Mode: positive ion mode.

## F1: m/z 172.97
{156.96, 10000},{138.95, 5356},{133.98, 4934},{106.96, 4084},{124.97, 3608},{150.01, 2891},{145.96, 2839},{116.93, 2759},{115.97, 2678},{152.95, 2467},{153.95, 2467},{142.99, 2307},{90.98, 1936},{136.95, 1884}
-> Reads as inorganic or metal-containing ion. Estimated probability 0.65. RT = 2.3 min

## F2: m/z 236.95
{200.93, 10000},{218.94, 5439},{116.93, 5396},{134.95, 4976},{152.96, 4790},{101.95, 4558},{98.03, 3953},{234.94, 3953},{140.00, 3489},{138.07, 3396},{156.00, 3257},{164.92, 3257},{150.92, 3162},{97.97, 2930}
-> Reads as inorganic or metal-containing ion. Estimated probability 0.65. RT = 2.3 min

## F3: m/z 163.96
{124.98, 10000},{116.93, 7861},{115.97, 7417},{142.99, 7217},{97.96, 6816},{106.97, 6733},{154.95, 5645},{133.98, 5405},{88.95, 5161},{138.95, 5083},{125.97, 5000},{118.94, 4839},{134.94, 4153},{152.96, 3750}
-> Reads as inorganic or metal-containing ion. Estimated probability 0.80. RT = 2.1 min

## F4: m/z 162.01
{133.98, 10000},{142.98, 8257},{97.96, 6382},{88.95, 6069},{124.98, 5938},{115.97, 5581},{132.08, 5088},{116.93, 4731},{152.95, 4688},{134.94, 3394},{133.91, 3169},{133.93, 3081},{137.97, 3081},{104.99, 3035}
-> Reads as inorganic or metal-containing ion. Estimated probability 0.65. RT = 1.4 min

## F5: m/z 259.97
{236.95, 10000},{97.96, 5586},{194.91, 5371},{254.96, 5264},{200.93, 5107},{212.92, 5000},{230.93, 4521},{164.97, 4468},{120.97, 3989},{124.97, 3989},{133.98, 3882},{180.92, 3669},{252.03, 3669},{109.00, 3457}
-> Reads as inorganic or metal-containing ion. Estimated probability 0.65. RT = 2.4 min

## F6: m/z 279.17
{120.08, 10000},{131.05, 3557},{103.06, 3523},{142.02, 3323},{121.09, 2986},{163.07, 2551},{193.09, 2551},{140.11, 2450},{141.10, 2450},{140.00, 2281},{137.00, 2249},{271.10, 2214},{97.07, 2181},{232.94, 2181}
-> Best ion formula, uncertain: C15H23N2O3+. This scan alone may not settle the call. RT = 3.1 min

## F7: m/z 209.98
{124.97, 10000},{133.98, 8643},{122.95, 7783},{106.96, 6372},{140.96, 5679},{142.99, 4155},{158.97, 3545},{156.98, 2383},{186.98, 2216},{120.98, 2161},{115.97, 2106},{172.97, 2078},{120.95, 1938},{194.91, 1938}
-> Reads as inorganic or metal-containing ion. Estimated probability 0.65. RT = 1.8 min

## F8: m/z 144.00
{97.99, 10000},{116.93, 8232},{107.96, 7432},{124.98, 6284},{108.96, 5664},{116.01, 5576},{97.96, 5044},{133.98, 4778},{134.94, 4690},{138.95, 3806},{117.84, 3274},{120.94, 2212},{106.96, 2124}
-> Reads as inorganic or metal-containing ion. Estimated probability 0.65. RT = 1.6 min

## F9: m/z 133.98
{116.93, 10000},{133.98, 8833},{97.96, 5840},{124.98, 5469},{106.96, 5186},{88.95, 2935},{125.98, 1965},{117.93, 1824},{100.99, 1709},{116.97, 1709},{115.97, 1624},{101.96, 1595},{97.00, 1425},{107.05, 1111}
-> Reads as inorganic or metal-containing ion. Estimated probability 0.80. RT = 2.1 min

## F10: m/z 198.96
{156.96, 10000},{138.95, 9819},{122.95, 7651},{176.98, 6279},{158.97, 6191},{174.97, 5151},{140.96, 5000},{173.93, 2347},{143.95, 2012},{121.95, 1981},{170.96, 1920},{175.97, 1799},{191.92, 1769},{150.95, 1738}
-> Reads as inorganic or metal-containing ion. Estimated probability 0.65. RT = 1.6 min

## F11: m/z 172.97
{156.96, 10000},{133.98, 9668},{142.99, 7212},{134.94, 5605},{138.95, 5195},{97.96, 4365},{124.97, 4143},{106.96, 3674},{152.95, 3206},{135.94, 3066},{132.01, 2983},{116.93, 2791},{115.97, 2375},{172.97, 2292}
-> Reads as inorganic or metal-containing ion. Estimated probability 0.65. RT = 1.8 min

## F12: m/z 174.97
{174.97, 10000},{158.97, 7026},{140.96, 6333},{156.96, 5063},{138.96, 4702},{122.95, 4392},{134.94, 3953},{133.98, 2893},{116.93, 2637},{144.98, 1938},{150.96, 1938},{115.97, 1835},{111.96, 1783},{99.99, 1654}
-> Reads as inorganic or metal-containing ion. Estimated probability 0.65. RT = 1.8 min

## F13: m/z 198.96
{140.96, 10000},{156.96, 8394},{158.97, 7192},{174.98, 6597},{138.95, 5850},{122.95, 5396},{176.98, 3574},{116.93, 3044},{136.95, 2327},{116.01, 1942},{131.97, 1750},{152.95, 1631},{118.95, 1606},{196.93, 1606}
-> Reads as inorganic or metal-containing ion. Estimated probability 0.80. RT = 2.2 min

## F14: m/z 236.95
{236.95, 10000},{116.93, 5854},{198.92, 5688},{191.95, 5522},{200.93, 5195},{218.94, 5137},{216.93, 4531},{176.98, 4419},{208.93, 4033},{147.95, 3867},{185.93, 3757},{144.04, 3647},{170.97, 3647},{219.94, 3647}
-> Reads as inorganic or metal-containing ion. Estimated probability 0.65. RT = 1.9 min

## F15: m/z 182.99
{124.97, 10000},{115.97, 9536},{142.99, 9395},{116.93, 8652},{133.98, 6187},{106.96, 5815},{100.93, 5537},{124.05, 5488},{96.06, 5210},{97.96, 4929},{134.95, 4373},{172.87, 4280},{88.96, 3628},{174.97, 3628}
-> Reads as inorganic or metal-containing ion. Estimated probability 0.65. RT = 1.8 min

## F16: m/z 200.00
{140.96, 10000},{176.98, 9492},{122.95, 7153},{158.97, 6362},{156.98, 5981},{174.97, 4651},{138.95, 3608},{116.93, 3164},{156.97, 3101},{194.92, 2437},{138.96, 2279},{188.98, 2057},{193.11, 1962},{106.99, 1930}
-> Reads as inorganic or metal-containing ion. Estimated probability 0.65. RT = 2.6 min

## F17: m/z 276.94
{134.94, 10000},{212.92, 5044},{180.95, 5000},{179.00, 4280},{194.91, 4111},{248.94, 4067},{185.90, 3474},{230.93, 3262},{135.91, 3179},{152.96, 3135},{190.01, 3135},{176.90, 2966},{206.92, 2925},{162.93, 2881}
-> Reads as inorganic or metal-containing ion. Estimated probability 0.65. RT = 2.3 min

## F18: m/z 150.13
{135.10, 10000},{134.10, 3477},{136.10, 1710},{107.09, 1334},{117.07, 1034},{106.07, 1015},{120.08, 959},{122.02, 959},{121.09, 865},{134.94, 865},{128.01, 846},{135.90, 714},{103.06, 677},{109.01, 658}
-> Ion formula C10H16N+; adduct and structure open. This scan alone may not settle the call. Estimated probability 0.93. RT = 3.3 min

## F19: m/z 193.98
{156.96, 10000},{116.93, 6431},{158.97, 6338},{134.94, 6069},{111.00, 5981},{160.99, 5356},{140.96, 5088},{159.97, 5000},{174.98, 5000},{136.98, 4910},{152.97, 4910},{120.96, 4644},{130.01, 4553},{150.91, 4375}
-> Reads as inorganic or metal-containing ion. Estimated probability 0.65. RT = 2.0 min

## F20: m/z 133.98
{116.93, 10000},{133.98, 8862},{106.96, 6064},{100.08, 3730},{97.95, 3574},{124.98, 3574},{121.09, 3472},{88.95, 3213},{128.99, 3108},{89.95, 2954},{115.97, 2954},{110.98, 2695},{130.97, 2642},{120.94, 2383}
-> Reads as inorganic or metal-containing ion. Estimated probability 0.65. RT = 1.6 min

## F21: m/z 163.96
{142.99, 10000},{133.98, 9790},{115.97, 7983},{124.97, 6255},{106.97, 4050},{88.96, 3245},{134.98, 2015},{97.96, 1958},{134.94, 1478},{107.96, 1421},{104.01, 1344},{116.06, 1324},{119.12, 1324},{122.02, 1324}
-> Reads as inorganic or metal-containing ion. Estimated probability 0.80. RT = 1.6 min

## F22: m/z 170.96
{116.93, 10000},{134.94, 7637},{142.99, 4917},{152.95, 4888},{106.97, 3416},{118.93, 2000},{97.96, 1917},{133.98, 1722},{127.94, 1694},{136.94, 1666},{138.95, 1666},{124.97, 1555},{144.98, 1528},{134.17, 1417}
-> Reads as inorganic or metal-containing ion. Estimated probability 0.65. RT = 1.8 min

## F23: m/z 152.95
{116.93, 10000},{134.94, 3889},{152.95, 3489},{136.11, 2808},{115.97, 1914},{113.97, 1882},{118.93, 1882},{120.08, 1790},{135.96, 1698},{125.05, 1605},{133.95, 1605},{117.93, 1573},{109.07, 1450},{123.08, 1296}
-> Reads as inorganic or metal-containing ion. Estimated probability 0.65. RT = 1.9 min

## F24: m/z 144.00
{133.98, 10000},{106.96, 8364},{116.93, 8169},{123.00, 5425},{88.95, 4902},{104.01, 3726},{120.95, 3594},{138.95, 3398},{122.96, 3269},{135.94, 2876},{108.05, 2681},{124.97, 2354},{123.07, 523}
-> Reads as inorganic or metal-containing ion. Estimated probability 0.65. RT = 2.2 min

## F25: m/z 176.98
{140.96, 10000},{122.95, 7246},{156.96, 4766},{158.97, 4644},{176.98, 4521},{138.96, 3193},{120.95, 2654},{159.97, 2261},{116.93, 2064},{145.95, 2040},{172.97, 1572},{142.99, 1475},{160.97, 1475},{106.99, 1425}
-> Reads as inorganic or metal-containing ion. Estimated probability 0.65. RT = 1.9 min

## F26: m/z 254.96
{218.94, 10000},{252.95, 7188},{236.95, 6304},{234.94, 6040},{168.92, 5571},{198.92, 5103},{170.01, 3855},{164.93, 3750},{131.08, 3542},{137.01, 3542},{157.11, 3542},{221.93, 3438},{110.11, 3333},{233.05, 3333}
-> Reads as inorganic or metal-containing ion. Estimated probability 0.65. RT = 2.5 min

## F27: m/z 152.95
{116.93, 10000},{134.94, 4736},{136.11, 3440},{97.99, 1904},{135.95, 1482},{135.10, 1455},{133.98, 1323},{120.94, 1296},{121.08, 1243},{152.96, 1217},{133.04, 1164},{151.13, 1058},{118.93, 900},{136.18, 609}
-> Reads as inorganic or metal-containing ion. Estimated probability 0.80. RT = 2.6 min

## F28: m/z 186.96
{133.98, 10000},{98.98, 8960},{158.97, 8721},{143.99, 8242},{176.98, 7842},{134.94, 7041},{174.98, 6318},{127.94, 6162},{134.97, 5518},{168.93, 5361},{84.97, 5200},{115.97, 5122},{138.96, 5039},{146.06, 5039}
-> Reads as inorganic or metal-containing ion. Estimated probability 0.65. RT = 2.1 min

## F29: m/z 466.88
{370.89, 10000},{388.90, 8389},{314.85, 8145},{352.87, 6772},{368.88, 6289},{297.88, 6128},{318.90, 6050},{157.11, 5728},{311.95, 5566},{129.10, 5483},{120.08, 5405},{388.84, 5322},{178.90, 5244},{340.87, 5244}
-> Reads as inorganic or metal-containing ion. Estimated probability 0.65. RT = 2.4 min

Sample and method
Source: Homo sapiens
MS platform: maXis
Extract: ethyl acetate then methanol
Clinical group: cystic fibrosis
Method: maXis qTOF, positive mode
Material: sputum
Project: 4y longitudinal
Tags: cystic fibrosis, sputum
